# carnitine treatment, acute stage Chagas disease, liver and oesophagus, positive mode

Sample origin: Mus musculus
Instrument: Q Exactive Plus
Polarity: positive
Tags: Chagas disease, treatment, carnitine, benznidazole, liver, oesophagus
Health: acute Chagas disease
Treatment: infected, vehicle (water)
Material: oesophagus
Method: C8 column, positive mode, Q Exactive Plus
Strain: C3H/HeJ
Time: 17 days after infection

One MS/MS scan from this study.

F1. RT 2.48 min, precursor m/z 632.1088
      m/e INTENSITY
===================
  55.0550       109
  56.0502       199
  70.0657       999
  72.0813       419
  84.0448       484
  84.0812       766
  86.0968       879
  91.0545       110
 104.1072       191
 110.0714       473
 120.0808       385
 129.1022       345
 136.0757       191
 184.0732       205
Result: Ion formula probably C26H27Cl2F3N5O4S+. Estimated probability 0.54.
Fragment ions: 55.0550 C4H7+; 56.0502 C3H6N+; 70.0657 C4H8N+; 72.0813 C4H10N+; 84.0448 C4H6NO+; 84.0812 C5H10N+; 86.0968 C5H12N+; 91.0545 C7H7+; 104.1072 C5H14NO+; 110.0714 C5H8N3+; 120.0808 C8H10N+; 129.1022 C6H13N2O+; 136.0757 C8H10NO+
